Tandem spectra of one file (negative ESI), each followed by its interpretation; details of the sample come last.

Spectrum(spectrum_id="F1", prec_mz=671.3297, collision_energy=27.5, peakList={59.014: (5, "C2H3O2-"), 61.989: 8, 71.014: (10, "C3H3O2-"), 78.959: 2, 83.050: 4, 89.025: 2, 101.024: (4, "C4H5O3-"), 109.066: (4, "C7H9O-"), 113.025: 2, 125.097: 3, 163.113: (15, "C11H15O-"), 181.124: 2, 207.103: (17, "C12H15O3-"), 209.099: 3, 209.119: (100, "C12H17O3-"), 225.113: (39, "C12H17O4-"), 227.129: (4, "C12H19O4-"), 235.082: 3, 253.093: (5, "C9H17O8-"), 443.188: 2, 461.204: 3, 529.337: 2})
Annotation: Likely formula C33H52O14 ([M-H]-, ion C33H51O14-). Confidence 0.78.

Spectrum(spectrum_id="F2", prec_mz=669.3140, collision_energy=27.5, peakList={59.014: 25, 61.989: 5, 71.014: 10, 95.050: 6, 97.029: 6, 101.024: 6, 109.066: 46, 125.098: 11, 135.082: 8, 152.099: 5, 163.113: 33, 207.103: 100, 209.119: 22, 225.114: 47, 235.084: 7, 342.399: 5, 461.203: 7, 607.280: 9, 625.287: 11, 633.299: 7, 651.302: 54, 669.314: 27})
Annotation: Fragments with one fitting formula: 135.082 C9H11O-, 125.098 C8H13O-, 109.066 C7H9O-, 101.024 C4H5O3-, 95.050 C6H7O-, 71.014 C3H3O2-, 59.014 C2H3O2-. Formula candidates: C34H45N4O10- (91% of fragment height). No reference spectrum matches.

Spectrum(spectrum_id="F3", prec_mz=683.2570, collision_energy=27.5, peakList={87.009: (5, "C3H3O3-"), 106.043: 3, 107.050: (18, "C7H7O-"), 121.030: 3, 133.066: (10, "C9H9O-"), 135.045: 4, 149.061: (24, "C9H9O2-"), 177.056: (30, "C10H9O3-"), 179.035: (46, "C9H7O4-"), 195.066: 4, 239.056: (100, "C11H11O6-")})
Annotation: Ion formula probably C32H43O16-. Confidence 0.87.

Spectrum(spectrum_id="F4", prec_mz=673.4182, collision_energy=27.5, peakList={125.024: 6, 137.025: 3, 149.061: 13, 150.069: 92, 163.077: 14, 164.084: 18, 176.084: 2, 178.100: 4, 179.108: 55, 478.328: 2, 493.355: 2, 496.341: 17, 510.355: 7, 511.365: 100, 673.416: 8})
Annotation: Neutral losses: C6H10O5 to 511.365. Fragments with one fitting formula: 125.024 C6H5O3-. Formula candidates: C35H61O12- (100% of fragment height). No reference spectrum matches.

Spectrum(spectrum_id="F5", prec_mz=673.3454, collision_energy=27.5, peakList={59.014: (21, "C2H3O2-"), 71.014: (64, "C3H3O2-"), 78.959: 13, 89.025: (6, "C3H5O3-"), 101.025: (9, "C4H5O3-"), 109.066: (22, "C7H9O-"), 131.071: (13, "C6H11O3-"), 152.996: 13, 163.113: (17, "C11H15O-"), 171.103: (7, "C9H15O3-"), 183.139: (12, "C11H19O2-"), 199.134: (11, "C11H19O3-"), 207.103: (49, "C12H15O3-"), 209.119: (53, "C12H17O3-"), 211.134: (100, "C12H19O3-"), 225.114: (26, "C12H17O4-"), 227.129: (28, "C12H19O4-"), 253.093: (11, "C9H17O8-"), 401.234: (7, "C24H33O5-"), 461.205: (8, "C21H33O11-"), 655.336: (9, "C33H51O13- (loss of H2O)"), 673.336: 12})
Annotation: Tentatively the lipid MGDG 24:4;O4 (C33H54O14, [M-H]-). Confidence 0.50.

Spectrum(spectrum_id="F6", prec_mz=683.1476, collision_energy=27.5, peakList={59.014: (5, "C2H3O2-"), 60.993: (22, "CHO3-"), 88.988: (100, "C2HO4-"), 125.024: (4, "C6H5O3-"), 207.103: 4, 227.035: (22, "C13H7O4-"), 229.052: (8, "C13H9O4-"), 255.030: 33, 257.047: 4, 284.033: (49, "C15H8O6-•"), 285.041: (52, "C15H9O6-"), 593.153: (57, "C27H29O15- (loss of C2H2O4)")})
Annotation: Ion formula probably C29H31O19-. Confidence 0.59.

Spectrum(spectrum_id="F7", prec_mz=677.3398, collision_energy=27.5, peakList={59.014: (7, "C2H3O2-"), 71.014: (4, "C3H3O2-"), 83.050: (5, "C5H7O-"), 89.025: 4, 127.113: (5, "C8H15O-"), 163.113: (5, "C11H15O-"), 171.103: (100, "C9H15O3-"), 209.119: (92, "C12H17O3-"), 227.130: (8, "C12H19O4-"), 235.083: 3, 253.093: (8, "C9H17O8-")})
Annotation: Likely formula C32H54O15 ([M-H]-, ion C32H53O15-). Confidence 0.79.

Spectrum(spectrum_id="F8", prec_mz=673.1638, collision_energy=27.5, peakList={59.014: (5, "C2H3O2-"), 69.035: (6, "C4H5O-"), 71.014: (7, "C3H3O2-"), 95.014: (9, "C5H3O2-"), 121.030: (8, "C7H5O2-"), 123.009: 28, 124.017: (38, "C6H4O3-•"), 125.025: (74, "C6H5O3-"), 137.024: (11, "C7H5O3-"), 138.032: 7, 149.996: 64, 151.004: 8, 153.056: (5, "C8H9O3-"), 166.998: 12, 168.007: (100, "C7H4O5-•"), 169.014: (12, "C7H5O5-"), 182.022: 8, 197.046: (21, "C9H9O5-"), 341.088: (7, "C15H17O9-"), 493.099: (6, "C22H21O13- (loss of C6H12O6)"), 511.109: (20, "C22H23O14- (loss of C6H10O5)"), 673.164: (82, "C28H33O19- precursor")})
Annotation: Ion formula probably C28H33O19-. Confidence 0.57.

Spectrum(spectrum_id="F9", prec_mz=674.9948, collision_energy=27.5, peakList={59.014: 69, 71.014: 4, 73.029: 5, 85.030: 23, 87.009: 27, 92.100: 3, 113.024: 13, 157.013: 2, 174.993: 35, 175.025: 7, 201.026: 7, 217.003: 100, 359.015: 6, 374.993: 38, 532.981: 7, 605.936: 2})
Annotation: Fragments with one fitting formula: 113.024 C5H5O3-, 87.009 C3H3O3-, 85.030 C4H5O2-, 73.029 C3H5O2-, 59.014 C2H3O2-. Formula: undetermined. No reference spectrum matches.

Spectrum(spectrum_id="F10", prec_mz=680.4163, collision_energy=27.5, peakList={57.975: 3, 61.989: 8, 68.982: 4, 78.959: (30, "O3P-"), 127.113: (9, "C8H15O-"), 130.018: 4, 135.034: 4, 140.012: (15, "C2H7NO4P-"), 176.215: 4, 196.039: (9, "C5H11NO5P-"), 201.114: (80, "C10H17O4-"), 209.119: (77, "C12H17O3-"), 227.130: (5, "C12H19O4-"), 255.233: (93, "C16H31O2-"), 267.248: 4, 662.404: (15, "C33H61NO10P- (loss of H2O)"), 680.415: (100, "C33H63NO11P- precursor")})
Annotation: Tentatively the lipid PE 28:1;O3 (C33H64NO11P, [M-H]-). Confidence 0.61.

Spectrum(spectrum_id="F11", prec_mz=681.1682, collision_energy=27.5, peakList={57.035: (19, "C3H5O-"), 59.014: (7, "C2H3O2-"), 73.030: (9, "C3H5O2-"), 83.014: (4, "C4H3O2-"), 85.029: (10, "C4H5O2-"), 87.009: (6, "C3H3O3-"), 101.024: (15, "C4H5O3-"), 103.004: (13, "C3H3O4-"), 111.009: (4, "C5H3O3-"), 115.004: (4, "C4H3O4-"), 127.004: (6, "C5H3O4-"), 134.038: 9, 135.045: (69, "C8H7O2-"), 145.014: (18, "C5H5O5-"), 147.029: (5, "C5H7O5-"), 149.009: (17, "C4H5O6-"), 163.025: (100, "C5H7O6-"), 179.035: (50, "C9H7O4-"), 193.051: (9, "C10H9O4-"), 205.035: 4, 223.046: (9, "C7H11O8-"), 325.057: (19, "C14H13O9-")})
Annotation: Ion formula probably C30H33O18-. Confidence 0.81.

Spectrum(spectrum_id="F12", prec_mz=683.1842, collision_energy=27.5, peakList={59.014: (34, "C2H3O2-"), 65.003: (4, "C4HO-"), 83.014: 2, 85.066: (11, "C5H9O-"), 107.014: 6, 113.061: (10, "C6H9O2-"), 125.025: (13, "C6H5O3-"), 131.071: (100, "C6H11O3-"), 151.004: 24, 151.040: (6, "C8H7O3-"), 152.012: 7, 166.027: 5, 167.035: 2, 173.082: (29, "C8H13O4-"), 178.999: 13, 193.015: 2, 215.034: 4, 301.037: (13, "C15H9O7-"), 319.047: 2, 339.072: 4, 465.106: (11, "C21H21O12-")})
Annotation: Likely formula C29H34O16 ([M+HCOO]-, ion C30H35O18-). Confidence 0.81.

Spectrum(spectrum_id="F13", prec_mz=671.4028, collision_energy=27.5, peakList={149.061: 4, 150.069: (75, "C9H10O2-•"), 163.076: (9, "C10H11O2-"), 164.084: (13, "C10H12O2-•"), 178.100: 3, 179.108: (49, "C11H15O2-"), 306.185: 3, 321.207: 3, 491.339: 2, 494.325: 6, 508.341: 3, 509.349: (100, "C29H49O7- (loss of C6H10O5)"), 671.403: (7, "C35H59O12- precursor")})
Annotation: Likely formula C35H60O12 ([M-H]-, ion C35H59O12-). Confidence 0.73.

Spectrum(spectrum_id="F14", prec_mz=681.1685, collision_energy=27.5, peakList={59.014: (25, "C2H3O2-"), 85.066: (9, "C5H9O-"), 113.061: (7, "C6H9O2-"), 119.050: (13, "C8H7O-"), 131.071: (73, "C6H11O3-"), 137.025: 4, 151.004: 10, 161.024: 3, 163.040: (21, "C9H7O3-"), 164.011: 9, 173.082: (20, "C8H13O4-"), 199.040: (4, "C12H7O3-"), 201.020: 9, 203.035: (8, "C11H7O4-"), 227.035: (8, "C13H7O4-"), 231.030: (8, "C12H7O5-"), 243.030: (5, "C13H7O5-"), 255.030: 7, 271.025: 92, 299.020: 100, 316.023: 9, 463.089: (27, "C21H19O12-")})
Annotation: Likely formula C30H34O18 ([M-H]-, ion C30H33O18-). Confidence 0.74.

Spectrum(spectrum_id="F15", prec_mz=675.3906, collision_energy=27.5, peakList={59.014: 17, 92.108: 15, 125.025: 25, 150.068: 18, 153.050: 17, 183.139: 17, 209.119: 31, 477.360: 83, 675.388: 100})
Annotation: Fragments with one fitting formula: 125.025 C6H5O3-, 59.014 C2H3O2-. Formula: undetermined. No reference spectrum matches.

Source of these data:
Organism listed for the study: Cercis glabra
Acquired on: Q Exactive
Title: Reference metabolome of Cercis glabra, several tissues, redundant spectra removed
